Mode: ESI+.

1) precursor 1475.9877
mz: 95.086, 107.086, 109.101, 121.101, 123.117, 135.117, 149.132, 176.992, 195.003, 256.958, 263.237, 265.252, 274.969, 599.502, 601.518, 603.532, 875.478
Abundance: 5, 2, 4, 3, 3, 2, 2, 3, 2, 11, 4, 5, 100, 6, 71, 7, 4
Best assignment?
Ion formula probably C81H146NaO17P2+. Likely class: Glycerophospholipids. Estimated probability 0.71. Observed at 65.0 min.
Assigned peaks: 95.086 = C7H11+; 109.101 = C8H13+; 256.958 = C3H8NaO8P2+; 265.252 = C18H33O+; 274.969 = C3H10NaO9P2+

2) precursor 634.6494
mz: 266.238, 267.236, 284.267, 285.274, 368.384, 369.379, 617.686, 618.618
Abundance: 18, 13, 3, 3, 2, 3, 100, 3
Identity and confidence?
Ion formula probably C42H84NO2+. Much of the strong signal is not assigned to this ion. Observed at 65.0 min.

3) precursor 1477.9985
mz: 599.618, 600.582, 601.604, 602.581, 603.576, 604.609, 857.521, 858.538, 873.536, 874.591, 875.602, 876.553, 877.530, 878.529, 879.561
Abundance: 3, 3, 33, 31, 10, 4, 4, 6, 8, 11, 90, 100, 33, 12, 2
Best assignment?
Ion formula probably C81H146NaO17P2+. The selected precursor is its M+2 isotope peak. Observed at 65.1 min.

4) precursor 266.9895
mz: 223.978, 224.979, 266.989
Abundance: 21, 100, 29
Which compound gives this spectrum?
Reads as inorganic or metal-containing ion. Estimated probability 0.80. Observed at 65.1 min.

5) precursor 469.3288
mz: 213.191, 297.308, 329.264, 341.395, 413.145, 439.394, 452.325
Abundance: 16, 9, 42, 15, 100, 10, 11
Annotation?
Ion formula probably C28H46NaO4+. This ion alone may not settle the call. Observed at 65.1 min.

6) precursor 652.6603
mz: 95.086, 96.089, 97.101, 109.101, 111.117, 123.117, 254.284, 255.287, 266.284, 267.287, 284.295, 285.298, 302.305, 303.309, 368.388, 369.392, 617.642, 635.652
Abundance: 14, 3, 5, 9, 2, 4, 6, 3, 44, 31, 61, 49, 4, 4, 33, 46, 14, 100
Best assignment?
Ion formula C42H86NO3+; adduct and structure open. Observed at 65.2 min.

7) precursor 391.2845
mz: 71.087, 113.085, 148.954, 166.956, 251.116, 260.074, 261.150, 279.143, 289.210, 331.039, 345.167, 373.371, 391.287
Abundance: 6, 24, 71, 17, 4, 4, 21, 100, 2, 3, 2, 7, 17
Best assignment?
Ion formula probably C24H39O4+. A better scan would help confirm this. Much of the strong signal is not assigned to this ion. Observed at 65.2 min.

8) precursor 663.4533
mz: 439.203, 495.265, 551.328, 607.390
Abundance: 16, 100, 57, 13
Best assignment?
[M+H]+ of C42H63O4P, probably Tris(2,4-di-tert-butylphenyl)phosphate, CC(C)(C)c1ccc(OP(=O)(Oc2ccc(C(C)(C)C)cc2C(C)(C)C)Oc2ccc(C(C)(C)C)cc2C(C)(C)C)c(C(C)(C)C)c1. Likely class: Organic phosphoric acids and derivatives. Estimated probability 0.80. Observed at 65.4 min.
Candidates for C42H63O4P [M+H]+, with the chance of each: 0.80 Tris(2,4-di-tert-butylphenyl)phosphate, CC(C)(C)c1ccc(OP(=O)(Oc2ccc(C(C)(C)C)cc2C(C)(C)C)Oc2ccc(C(C)(C)C)cc2C(C)(C)C)c(C(C)(C)C)c1; 0.04 tris(3,5-ditert-butylphenyl) phosphate, CC(C)(C)c1cc(OP(=O)(Oc2cc(C(C)(C)C)cc(C(C)(C)C)c2)Oc2cc(C(C)(C)C)cc(C(C)(C)C)c2)cc(C(C)(C)C)c1; 0.16 none of these
Assigned peaks: 439.203 = C26H32O4P+; 495.265 = C30H40O4P+; 551.328 = C34H48O4P+; 607.390 = C38H56O4P+ (loss of C4H8)

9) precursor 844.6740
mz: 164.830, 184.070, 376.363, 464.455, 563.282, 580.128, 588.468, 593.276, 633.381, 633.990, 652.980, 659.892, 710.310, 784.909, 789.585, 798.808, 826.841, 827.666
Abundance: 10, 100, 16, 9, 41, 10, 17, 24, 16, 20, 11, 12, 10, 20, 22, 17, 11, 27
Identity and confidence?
Ion formula probably C48H95NO8P+. A better scan would help confirm this. Observed at 65.4 min.

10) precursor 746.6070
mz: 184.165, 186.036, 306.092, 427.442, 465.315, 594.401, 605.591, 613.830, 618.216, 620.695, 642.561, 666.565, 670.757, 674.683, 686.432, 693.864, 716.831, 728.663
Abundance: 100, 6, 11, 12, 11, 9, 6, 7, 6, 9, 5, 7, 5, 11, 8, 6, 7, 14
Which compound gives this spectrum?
Ion formula probably C42H85NO7P+. Observed at 65.5 min.

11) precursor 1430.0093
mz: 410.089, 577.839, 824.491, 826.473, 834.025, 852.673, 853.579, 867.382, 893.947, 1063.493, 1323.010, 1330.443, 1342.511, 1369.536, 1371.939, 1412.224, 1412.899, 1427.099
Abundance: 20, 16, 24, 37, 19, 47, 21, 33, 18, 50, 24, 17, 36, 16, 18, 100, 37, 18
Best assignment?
Ion formula probably C79H147O17P2+. This ion alone may not settle the call. Much of the strong signal is not assigned to this ion. Observed at 65.9 min.

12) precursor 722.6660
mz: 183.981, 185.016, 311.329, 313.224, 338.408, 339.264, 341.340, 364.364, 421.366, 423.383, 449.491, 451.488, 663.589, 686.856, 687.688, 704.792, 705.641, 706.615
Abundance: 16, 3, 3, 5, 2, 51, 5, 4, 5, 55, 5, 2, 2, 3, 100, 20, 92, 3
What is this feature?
Ion formula probably C45H88NO5+. Much of the strong signal is not assigned to this ion. Observed at 66.0 min.

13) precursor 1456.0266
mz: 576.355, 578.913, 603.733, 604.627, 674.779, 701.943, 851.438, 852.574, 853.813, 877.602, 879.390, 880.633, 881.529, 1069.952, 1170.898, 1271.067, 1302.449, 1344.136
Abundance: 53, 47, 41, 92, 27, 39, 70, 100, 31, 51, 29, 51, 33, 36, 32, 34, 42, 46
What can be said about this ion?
Ion formula probably C81H149O17P2+. This ion alone may not settle the call. Much of the strong signal is not assigned to this ion. Observed at 66.0 min.

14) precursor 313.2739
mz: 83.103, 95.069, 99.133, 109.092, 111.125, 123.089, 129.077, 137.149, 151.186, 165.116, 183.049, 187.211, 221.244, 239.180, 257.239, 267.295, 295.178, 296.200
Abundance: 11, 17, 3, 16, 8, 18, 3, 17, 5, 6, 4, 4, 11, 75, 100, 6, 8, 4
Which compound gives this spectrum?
Ion formula C19H37O3+; adduct and structure open. A better scan would help confirm this. Observed at 66.1 min.

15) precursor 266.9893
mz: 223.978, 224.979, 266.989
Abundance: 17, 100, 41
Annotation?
Reads as inorganic or metal-containing ion. Estimated probability 0.80. Observed at 66.1 min.

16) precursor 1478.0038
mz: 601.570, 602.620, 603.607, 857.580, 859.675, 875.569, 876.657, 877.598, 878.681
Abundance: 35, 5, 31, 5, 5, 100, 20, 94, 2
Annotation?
Ion formula probably C81H148NaO17P2+. A better scan would help confirm this. Much of the strong signal is not assigned to this ion. Observed at 66.1 min.

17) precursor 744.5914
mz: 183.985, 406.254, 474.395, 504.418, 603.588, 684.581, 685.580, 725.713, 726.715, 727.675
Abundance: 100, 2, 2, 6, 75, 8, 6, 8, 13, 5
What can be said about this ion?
Ion formula probably C42H83NO7P+. A better scan would help confirm this. Observed at 66.2 min.

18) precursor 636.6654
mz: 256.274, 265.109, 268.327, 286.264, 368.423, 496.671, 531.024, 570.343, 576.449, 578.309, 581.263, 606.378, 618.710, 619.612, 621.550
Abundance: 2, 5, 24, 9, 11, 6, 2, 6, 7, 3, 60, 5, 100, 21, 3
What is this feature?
Ion formula C42H86NO2+; adduct and structure open. A better scan would help confirm this. Much of the strong signal is not assigned to this ion. Observed at 66.2 min.

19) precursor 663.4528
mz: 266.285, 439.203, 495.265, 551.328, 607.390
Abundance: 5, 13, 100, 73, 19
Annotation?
[M+H]+ of C42H63O4P, probably Tris(2,4-di-tert-butylphenyl)phosphate, CC(C)(C)c1ccc(OP(=O)(Oc2ccc(C(C)(C)C)cc2C(C)(C)C)Oc2ccc(C(C)(C)C)cc2C(C)(C)C)c(C(C)(C)C)c1. Likely class: Organic phosphoric acids and derivatives. Estimated probability 0.80. Observed at 66.5 min.
Candidates for C42H63O4P [M+H]+, with the chance of each: 0.80 Tris(2,4-di-tert-butylphenyl)phosphate, CC(C)(C)c1ccc(OP(=O)(Oc2ccc(C(C)(C)C)cc2C(C)(C)C)Oc2ccc(C(C)(C)C)cc2C(C)(C)C)c(C(C)(C)C)c1; 0.04 tris(3,5-ditert-butylphenyl) phosphate, CC(C)(C)c1cc(OP(=O)(Oc2cc(C(C)(C)C)cc(C(C)(C)C)c2)Oc2cc(C(C)(C)C)cc(C(C)(C)C)c2)cc(C(C)(C)C)c1; 0.16 none of these
Assigned peaks: 439.203 = C26H32O4P+; 495.265 = C30H40O4P+; 551.328 = C34H48O4P+; 607.390 = C38H56O4P+ (loss of C4H8)

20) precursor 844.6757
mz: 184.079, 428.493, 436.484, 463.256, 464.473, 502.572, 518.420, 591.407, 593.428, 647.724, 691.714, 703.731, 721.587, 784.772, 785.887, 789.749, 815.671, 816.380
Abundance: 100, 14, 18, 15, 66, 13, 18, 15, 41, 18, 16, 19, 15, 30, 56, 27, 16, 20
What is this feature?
Ion formula probably C48H95NO8P+. A better scan would help confirm this. Observed at 66.5 min.

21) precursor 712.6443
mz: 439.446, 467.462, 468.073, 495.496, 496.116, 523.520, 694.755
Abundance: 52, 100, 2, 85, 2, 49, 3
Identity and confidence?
Ion formula C43H86NO6+; adduct and structure open. A better scan would help confirm this. Much of the strong signal is not assigned to this ion. Observed at 66.5 min.

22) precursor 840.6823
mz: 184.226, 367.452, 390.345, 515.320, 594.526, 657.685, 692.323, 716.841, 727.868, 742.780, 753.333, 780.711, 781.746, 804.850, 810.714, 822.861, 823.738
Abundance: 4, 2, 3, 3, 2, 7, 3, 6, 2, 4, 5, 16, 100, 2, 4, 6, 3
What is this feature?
Ion formula C49H95NO7P+; adduct and structure open. A better scan would help confirm this. Observed at 66.5 min.

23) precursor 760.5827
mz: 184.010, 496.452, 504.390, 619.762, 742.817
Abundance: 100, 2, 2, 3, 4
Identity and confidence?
Ion formula probably C42H83NO8P+. A better scan would help confirm this. Observed at 66.6 min.

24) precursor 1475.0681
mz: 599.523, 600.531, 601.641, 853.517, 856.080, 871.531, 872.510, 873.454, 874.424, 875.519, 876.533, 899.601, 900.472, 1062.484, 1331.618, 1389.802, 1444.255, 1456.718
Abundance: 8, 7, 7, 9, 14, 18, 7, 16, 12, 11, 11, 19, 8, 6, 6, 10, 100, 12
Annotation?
Ion formula probably C81H154NO17P2+. A better scan would help confirm this. Much of the strong signal is not assigned to this ion. Observed at 66.7 min.

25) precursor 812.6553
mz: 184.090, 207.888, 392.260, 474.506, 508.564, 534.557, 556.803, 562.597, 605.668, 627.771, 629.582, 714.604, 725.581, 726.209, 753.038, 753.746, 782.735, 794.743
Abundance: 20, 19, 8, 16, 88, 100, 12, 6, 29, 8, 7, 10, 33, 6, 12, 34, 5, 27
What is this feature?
Ion formula probably C47H91NO7P+. A better scan would help confirm this. Observed at 66.7 min.

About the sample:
Sample origin: Homo sapiens
Instrument: LTQ Orbitrap Velos
Sample: time: 48 h; method: lipidomics LC-MS/MS, positive mode, C18 column, LTQ Orbitrap Velos; treatment: pandemic H1N1 influenza virus (Cal04); strain: Calu-3; extract: MPLEx chloroform/methanol, organic phase (lipids); material: cultured lung cells, lipid extract
Dataset: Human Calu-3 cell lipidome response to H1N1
